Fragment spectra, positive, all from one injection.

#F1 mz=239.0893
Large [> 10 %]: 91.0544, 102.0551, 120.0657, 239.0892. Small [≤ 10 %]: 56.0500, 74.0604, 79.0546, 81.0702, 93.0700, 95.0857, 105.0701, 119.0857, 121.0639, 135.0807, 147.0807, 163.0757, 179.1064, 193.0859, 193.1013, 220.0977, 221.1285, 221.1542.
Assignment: Composition C10H16NaO5+; not identified further. This ion alone may not settle the call. tR 2.1 min.

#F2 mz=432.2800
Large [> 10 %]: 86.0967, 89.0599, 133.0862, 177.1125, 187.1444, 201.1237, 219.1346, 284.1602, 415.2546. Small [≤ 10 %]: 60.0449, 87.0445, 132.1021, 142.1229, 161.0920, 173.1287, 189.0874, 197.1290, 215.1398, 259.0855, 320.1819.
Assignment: Tentative composition C18H42NO10+. tR 2.1 min.
Peaks: 87.0445 C4H7O2+ | 89.0599 C4H9O2+ | 133.0862 C6H13O3+ | 177.1125 C8H17O4+ | 415.2546 C18H39O10+

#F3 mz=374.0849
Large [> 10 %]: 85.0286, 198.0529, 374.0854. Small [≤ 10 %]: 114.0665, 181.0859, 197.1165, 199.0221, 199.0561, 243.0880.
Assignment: Tentative composition C16H17NNaO8+. This ion alone may not settle the call. tR 2.2 min.
Peaks: 85.0286 C4H5O2+ | 181.0859 C10H13O3+ | 198.0529 C10H9NNaO2+ | 199.0221 C6H8NaO6+ | 374.0854 C16H17NNaO8+ (precursor)

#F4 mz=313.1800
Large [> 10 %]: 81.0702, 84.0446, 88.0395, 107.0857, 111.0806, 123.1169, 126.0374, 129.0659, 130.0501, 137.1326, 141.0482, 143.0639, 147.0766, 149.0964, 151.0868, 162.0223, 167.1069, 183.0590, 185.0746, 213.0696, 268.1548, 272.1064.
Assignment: Tentative composition C20H25O3+. This spectrum alone may not be enough to confirm it. Much of the strong signal is not assigned to this ion. tR 2.1 min.

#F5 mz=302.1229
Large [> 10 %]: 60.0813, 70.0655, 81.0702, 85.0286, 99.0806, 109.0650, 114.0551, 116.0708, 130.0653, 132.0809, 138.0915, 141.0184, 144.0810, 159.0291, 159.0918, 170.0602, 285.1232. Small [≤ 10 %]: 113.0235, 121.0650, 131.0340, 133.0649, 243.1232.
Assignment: Tentative composition C13H20NO7+. tR 2.2 min.
Peaks: 81.0702 C6H9+ | 85.0286 C4H5O2+ | 99.0806 C6H11O+ | 109.0650 C7H9O+ | 113.0235 C5H5O3+ | 121.0650 C8H9O+ | 131.0340 C5H7O4+ | 133.0649 C9H9O+ | 141.0184 C6H5O4+ | 159.0291 C6H7O5+ | 170.0602 C11H8NO+ | 243.1232 C12H19O5+

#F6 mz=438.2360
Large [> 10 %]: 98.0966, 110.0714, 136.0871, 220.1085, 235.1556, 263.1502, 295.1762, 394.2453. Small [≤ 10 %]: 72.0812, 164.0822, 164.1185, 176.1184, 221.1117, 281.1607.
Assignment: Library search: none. No confident formula. Neutral losses: CO2 to 394.2453, C8H13NO5 to 235.1556. By mass alone: 164.1185 C9H14N3+, 136.0871 C7H10N3+, 110.0714 C5H8N3+, 98.0966 C6H12N+, 72.0812 C4H10N+. tR 2.2 min.

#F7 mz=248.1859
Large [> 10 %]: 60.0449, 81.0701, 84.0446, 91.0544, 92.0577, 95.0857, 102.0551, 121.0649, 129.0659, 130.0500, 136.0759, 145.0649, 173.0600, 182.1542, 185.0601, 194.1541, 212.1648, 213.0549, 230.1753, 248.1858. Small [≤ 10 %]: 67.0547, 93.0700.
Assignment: Tentatively the lipid SPB 12:1;O4 (C12H25NO4, [M+H]+). tR 2.1 min.
Peaks: 60.0449 C2H6NO+ | 67.0547 C5H7+ | 81.0701 C6H9+ | 84.0446 C4H6NO+ | 91.0544 C7H7+ | 93.0700 C7H9+ | 95.0857 C7H11+ | 102.0551 C4H8NO2+ | 121.0649 C8H9O+ | 130.0500 C5H8NO3+ | 136.0759 C8H10NO+ | 182.1542 C11H20NO+ | 194.1541 C12H20NO+ | 212.1648 C12H22NO2+ | 230.1753 C12H24NO3+ | 248.1858 C12H26NO4+ (precursor)

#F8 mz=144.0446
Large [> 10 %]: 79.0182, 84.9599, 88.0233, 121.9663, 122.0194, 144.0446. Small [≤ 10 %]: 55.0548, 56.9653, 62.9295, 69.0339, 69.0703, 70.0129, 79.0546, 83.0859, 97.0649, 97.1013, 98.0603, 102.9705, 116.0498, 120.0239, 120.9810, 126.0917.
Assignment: Tentative composition C9H6NO+. tR 2.1 min.

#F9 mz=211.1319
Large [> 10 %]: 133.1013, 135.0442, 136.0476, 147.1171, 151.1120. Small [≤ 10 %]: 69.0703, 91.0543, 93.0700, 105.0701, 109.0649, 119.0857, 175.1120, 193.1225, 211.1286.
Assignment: Tentative composition C12H19O3+. A better scan would help confirm this. Much of the strong signal is not assigned to this ion. tR 2.3 min.

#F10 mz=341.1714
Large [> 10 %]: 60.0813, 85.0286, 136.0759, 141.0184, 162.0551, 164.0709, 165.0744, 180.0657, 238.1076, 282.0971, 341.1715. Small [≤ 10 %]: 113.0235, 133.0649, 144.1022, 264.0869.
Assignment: Tentative composition C16H25N2O6+. tR 2.1 min.
Peaks: 60.0813 C3H10N+ | 85.0286 C4H5O2+ | 113.0235 C5H5O3+ | 133.0649 C9H9O+ | 136.0759 C8H10NO+ | 141.0184 C6H5O4+ | 144.1022 C7H14NO2+ | 162.0551 C9H8NO2+ | 164.0709 C9H10NO2+ | 180.0657 C9H10NO3+ | 238.1076 C12H16NO4+ | 264.0869 C13H14NO5+ | 282.0971 C13H16NO6+ | 341.1715 C16H25N2O6+ (precursor)

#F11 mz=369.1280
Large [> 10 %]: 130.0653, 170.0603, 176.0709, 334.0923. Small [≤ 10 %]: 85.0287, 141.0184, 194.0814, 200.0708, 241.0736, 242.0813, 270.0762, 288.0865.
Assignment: Tentative composition C16H21N2O8+. A better scan would help confirm this. tR 2.1 min.
Ranked candidates for C16H17NO8 [M+NH4]+: Indolylacetylglucuronide, O=C(Cc1c[nH]c2ccccc12)OC1OC(C(=O)O)C(O)C(O)C1O: 8% | O=C(O)Cc1cn(C2OC(C(=O)O)C(O)C(O)C2O)c2ccccc12 (in silico): 3% | none of these: 89%
Peaks: 85.0287 C4H5O2+ | 130.0653 C9H8N+ | 141.0184 C6H5O4+ | 170.0603 C11H8NO+ | 176.0709 C10H10NO2+ | 194.0814 C10H12NO3+ | 200.0708 C12H10NO2+ | 242.0813 C14H12NO3+ | 270.0762 C15H12NO4+ | 288.0865 C15H14NO5+ | 334.0923 C16H16NO7+

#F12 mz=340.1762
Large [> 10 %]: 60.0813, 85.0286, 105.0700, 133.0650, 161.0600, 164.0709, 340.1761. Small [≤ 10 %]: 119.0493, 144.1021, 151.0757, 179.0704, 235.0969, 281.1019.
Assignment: Tentatively the lipid CAR 10:4;O2 (C17H25NO6, [M+H]+). tR 2.2 min.
Peaks: 60.0813 C3H10N+ | 85.0286 C4H5O2+ | 105.0700 C8H9+ | 119.0493 C8H7O+ | 133.0650 C9H9O+ | 144.1021 C7H14NO2+ | 151.0757 C9H11O2+ | 161.0600 C10H9O2+ | 164.0709 C9H10NO2+ | 179.0704 C10H11O3+ | 235.0969 C13H15O4+ | 281.1019 C14H17O6+ | 340.1761 C17H26NO6+ (precursor)

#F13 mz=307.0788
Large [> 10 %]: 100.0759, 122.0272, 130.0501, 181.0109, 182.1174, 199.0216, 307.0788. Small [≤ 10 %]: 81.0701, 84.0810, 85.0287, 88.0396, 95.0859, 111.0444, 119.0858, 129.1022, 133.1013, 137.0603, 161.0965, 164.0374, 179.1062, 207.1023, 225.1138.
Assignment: Tentative composition C13H16NaO7+. tR 2.2 min.
Ranked candidates for C13H16O7 [M+Na]+: P-cresol glucuronide, Cc1ccc(OC2OC(C(=O)O)C(O)C(O)C2O)cc1: 45% | none of these: 55%
Peaks: 81.0701 C6H9+ | 85.0287 C4H5O2+ | 95.0859 C7H11+ | 111.0444 C6H7O2+ | 119.0858 C9H11+ | 133.1013 C10H13+ | 137.0603 C8H9O2+ | 161.0965 C11H13O+ | 179.1062 C11H15O2+ | 181.0109 C6H6NaO5+ | 199.0216 C6H8NaO6+ | 307.0788 C13H16NaO7+ (precursor)

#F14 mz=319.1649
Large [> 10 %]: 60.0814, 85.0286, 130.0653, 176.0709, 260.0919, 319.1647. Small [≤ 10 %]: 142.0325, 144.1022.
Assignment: [M+H]+ of C17H22N2O4, probably C[N+](C)(C)CC(CC(=O)[O-])OC(=O)Cc1c[nH]c2ccccc12. tR 2.2 min.
Ranked candidates for C17H22N2O4 [M+H]+: C[N+](C)(C)CC(CC(=O)[O-])OC(=O)Cc1c[nH]c2ccccc12: 72% | none of these: 28%
Peaks: 60.0814 C3H10N+ protonated trimethylamine | 85.0286 C4H5O2+ acylcarnitine marker | 130.0653 C9H8N+ indolylmethyl (quinolinium) | 144.1022 C7H14NO2+ | 176.0709 C10H10NO2+ | 260.0919 C14H14NO4+ | 319.1647 C17H23N2O4+ (precursor)

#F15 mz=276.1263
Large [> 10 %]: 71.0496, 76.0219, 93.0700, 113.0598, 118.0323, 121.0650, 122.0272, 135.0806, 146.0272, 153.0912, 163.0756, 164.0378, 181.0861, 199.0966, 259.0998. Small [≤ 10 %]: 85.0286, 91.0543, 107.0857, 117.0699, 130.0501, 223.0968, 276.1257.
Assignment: Composition C12H22NO4S+; not identified further. A better scan would help confirm this. tR 2.1 min.
Peaks: 71.0496 C4H7O+ | 85.0286 C4H5O2+ | 91.0543 C7H7+ | 93.0700 C7H9+ | 107.0857 C8H11+ | 113.0598 C6H9O2+ | 117.0699 C9H9+ | 121.0650 C8H9O+ | 135.0806 C9H11O+ | 153.0912 C9H13O2+ | 163.0756 C10H11O2+ | 164.0378 C5H10NO3S+ | 181.0861 C10H13O3+ | 199.0966 C10H15O4+ | 259.0998 C12H19O4S+ | 276.1257 C12H22NO4S+ (precursor)

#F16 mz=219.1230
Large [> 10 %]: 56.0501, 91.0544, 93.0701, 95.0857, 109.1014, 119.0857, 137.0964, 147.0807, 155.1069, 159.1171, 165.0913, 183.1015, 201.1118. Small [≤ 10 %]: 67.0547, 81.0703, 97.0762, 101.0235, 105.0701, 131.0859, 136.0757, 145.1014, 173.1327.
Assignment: [M+H]+ of C10H18O5; a weak lead is 4-hydroxydecanedioic acid, O=C(O)CCCCCC(O)CCC(=O)O or something close to it. tR 2.3 min.
Ranked candidates for C10H18O5 [M+H]+: Hydroxysebacic acid, O=C(O)CCCCCCC(O)CC(=O)O: 30% | 4-hydroxydecanedioic acid, O=C(O)CCCCCC(O)CCC(=O)O: 5% | 5-Hydroxysebacate, O=C(O)CCCCC(O)CCCC(=O)O: 5% | 2-Hydroxydecanedioic acid, O=C(O)CCCCCCCC(O)C(=O)O: 3% | none of these: 57%
Peaks: 67.0547 C5H7+ | 81.0703 C6H9+ | 91.0544 C7H7+ | 93.0701 C7H9+ | 95.0857 C7H11+ | 101.0235 C4H5O3+ | 105.0701 C8H9+ | 109.1014 C8H13+ | 119.0857 C9H11+ | 137.0964 C9H13O+ | 147.0807 C10H11O+ | 155.1069 C9H15O2+ | 165.0913 C10H13O2+ | 183.1015 C10H15O3+ | 201.1118 C10H17O4+

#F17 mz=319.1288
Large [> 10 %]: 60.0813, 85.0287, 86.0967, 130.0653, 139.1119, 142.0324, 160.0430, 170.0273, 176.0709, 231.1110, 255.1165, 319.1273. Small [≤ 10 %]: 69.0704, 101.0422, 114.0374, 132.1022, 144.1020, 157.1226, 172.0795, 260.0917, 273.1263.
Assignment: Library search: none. No confident formula. By mass alone: 157.1226 C9H17O2+, 139.1119 C9H15O+, 130.0653 C9H8N+, 86.0967 C5H12N+, 85.0287 C4H5O2+, 60.0813 C3H10N+. tR 2.3 min.

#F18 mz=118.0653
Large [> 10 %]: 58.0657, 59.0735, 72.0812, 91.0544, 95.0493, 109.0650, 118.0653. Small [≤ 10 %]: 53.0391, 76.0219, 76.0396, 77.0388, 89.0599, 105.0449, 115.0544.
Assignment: Composition C8H8N+; not identified further. tR 2.3 min.

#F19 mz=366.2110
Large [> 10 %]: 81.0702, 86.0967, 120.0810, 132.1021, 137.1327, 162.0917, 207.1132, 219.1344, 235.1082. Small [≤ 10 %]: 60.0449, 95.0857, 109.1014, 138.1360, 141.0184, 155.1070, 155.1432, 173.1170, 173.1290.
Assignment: Tentative composition C16H32NO8+. A better scan would help confirm this. tR 2.2 min.
Peaks: 81.0702 C6H9+ | 95.0857 C7H11+ | 109.1014 C8H13+ | 137.1327 C10H17+ | 141.0184 C6H5O4+ | 155.1070 C9H15O2+ | 155.1432 C10H19O+ | 162.0917 C10H12NO+ | 173.1170 C9H17O3+

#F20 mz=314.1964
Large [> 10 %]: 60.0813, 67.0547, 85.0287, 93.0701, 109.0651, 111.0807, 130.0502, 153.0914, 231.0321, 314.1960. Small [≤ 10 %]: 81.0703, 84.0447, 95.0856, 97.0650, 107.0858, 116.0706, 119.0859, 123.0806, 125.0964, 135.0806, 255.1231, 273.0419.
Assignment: Tentative composition C16H28NO5+. A better scan would help confirm this. tR 2.3 min.
Peaks: 60.0813 C3H10N+ | 67.0547 C5H7+ | 81.0703 C6H9+ | 84.0447 C4H6NO+ | 85.0287 C4H5O2+ | 93.0701 C7H9+ | 95.0856 C7H11+ | 97.0650 C6H9O+ | 107.0858 C8H11+ | 109.0651 C7H9O+ | 111.0807 C7H11O+ | 116.0706 C5H10NO2+ | 119.0859 C9H11+ | 123.0806 C8H11O+ | 125.0964 C8H13O+ | 130.0502 C5H8NO3+ | 135.0806 C9H11O+ | 153.0914 C9H13O2+ | 255.1231 C13H19O5+ | 314.1960 C16H28NO5+ (precursor)

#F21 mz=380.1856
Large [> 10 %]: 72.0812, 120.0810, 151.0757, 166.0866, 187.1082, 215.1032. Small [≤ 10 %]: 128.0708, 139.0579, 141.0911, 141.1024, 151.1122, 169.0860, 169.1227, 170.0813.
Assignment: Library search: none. Ranked ion formulas (unconfirmed): C15H30N3O6S+ 0.51. The first would be C15H29N3O6S as [M+H]+. Under C15H30N3O6S+: fragments: 215.1032 C9H15N2O4+, 187.1082 C8H15N2O3+, 170.0813 C8H12NO3+, 169.1227 C10H17O2+, 169.0860 C9H13O3+, 166.0866 C9H12NO2+, 151.1122 C10H15O+, 151.0757 C9H11O2+, 141.1024 C7H13N2O+, 141.0911 C8H13O2+, 139.0579 C8H11S+, 128.0708 C6H10NO2+, 120.0810 C8H10N+, 72.0812 C4H10N+. tR 2.2 min.

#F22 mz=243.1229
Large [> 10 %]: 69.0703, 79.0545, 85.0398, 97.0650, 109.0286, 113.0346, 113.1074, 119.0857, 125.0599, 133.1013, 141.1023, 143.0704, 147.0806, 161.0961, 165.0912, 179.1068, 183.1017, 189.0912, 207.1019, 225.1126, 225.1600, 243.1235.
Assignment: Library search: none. No confident formula. Neutral losses: H2O to 225.1126, 2 H2O to 207.1019, 3 H2O to 189.0912, CH2O2 + H2O to 179.1068. By mass alone: 143.0704 C7H11O3+, 141.1023 C7H13N2O+, 133.1013 C10H13+, 125.0599 C7H9O2+, 119.0857 C9H11+, 113.1074 C6H13N2+, 109.0286 C6H5O2+, 97.0650 C6H9O+, 85.0398 C3H5N2O+, 79.0545 C6H7+, 69.0703 C5H9+. tR 2.1 min.

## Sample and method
Organism: Homo sapiens
Mass spectrometer: Q Exactive
Study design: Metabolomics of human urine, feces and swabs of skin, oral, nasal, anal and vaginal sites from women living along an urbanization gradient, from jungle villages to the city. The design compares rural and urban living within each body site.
This injection: extract: methanol; method: C18 positive ESI, Q Exactive; material: urine; clinical group: healthy
Study: Amerindians UrbanizationGradient
